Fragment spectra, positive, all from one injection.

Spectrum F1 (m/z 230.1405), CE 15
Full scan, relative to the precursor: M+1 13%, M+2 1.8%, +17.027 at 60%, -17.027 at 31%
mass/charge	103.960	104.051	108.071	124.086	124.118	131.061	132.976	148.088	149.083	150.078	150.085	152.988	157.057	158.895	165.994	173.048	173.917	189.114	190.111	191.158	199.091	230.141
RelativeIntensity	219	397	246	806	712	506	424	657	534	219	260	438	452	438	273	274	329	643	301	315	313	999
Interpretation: Tentative composition C12H16N5+. This ion alone may not settle the call. Elutes at 803 s.

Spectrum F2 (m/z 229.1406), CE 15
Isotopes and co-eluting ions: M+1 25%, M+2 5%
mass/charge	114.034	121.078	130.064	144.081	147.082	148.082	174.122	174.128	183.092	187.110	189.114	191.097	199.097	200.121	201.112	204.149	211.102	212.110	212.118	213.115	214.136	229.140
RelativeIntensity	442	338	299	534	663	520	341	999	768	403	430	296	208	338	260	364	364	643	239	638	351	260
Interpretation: By mass alone: 174.122 C7H16N3O2+. Formula: undetermined. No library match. Elutes at 786 s.

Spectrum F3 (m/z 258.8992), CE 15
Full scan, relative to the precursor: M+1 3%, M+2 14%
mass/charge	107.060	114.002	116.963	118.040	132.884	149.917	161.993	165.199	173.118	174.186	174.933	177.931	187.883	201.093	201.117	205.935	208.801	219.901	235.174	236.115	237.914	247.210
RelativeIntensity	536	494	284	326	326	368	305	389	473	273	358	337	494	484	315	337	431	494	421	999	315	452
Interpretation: Formula: undetermined. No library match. Elutes at 797 s.

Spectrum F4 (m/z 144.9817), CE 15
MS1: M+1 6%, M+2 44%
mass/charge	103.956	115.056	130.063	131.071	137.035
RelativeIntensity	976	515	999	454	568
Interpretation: Tentative composition C2H7ClO3P+. Much of the strong signal is not assigned to this ion. Elutes at 732 s.

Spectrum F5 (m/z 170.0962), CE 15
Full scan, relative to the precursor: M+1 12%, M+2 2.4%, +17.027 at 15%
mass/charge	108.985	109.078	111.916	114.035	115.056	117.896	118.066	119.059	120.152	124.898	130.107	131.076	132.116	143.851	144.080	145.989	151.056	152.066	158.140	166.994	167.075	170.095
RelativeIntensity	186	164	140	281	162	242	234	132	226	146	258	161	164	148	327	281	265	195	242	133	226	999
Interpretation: Tentative composition C12H12N+. Much of the strong signal is not assigned to this ion. Elutes at 781 s.

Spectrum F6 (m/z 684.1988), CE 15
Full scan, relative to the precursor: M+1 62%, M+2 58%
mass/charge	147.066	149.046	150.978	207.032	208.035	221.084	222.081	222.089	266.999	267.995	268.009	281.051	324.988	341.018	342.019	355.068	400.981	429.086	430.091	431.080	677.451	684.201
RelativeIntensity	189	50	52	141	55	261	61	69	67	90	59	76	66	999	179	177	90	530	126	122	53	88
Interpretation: Likely siloxane background ion. (p = 0.95). Elutes at 760 s.

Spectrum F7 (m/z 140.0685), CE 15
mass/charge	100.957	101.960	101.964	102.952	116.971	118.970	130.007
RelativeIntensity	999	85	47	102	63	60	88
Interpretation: Likely inorganic or metal-containing ion. A better scan would help confirm this. (p = 0.77) The spectrum may be mixed. Elutes at 804 s.

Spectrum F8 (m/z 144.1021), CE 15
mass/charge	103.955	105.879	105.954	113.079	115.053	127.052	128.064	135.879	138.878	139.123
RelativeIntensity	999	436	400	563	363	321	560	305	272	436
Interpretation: Tentative composition C7H14NO2+. Much of the strong signal is not assigned to this ion. The spectrum may be mixed. Elutes at 685 s.

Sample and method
MS platform: Waters SYNAPT G2-S
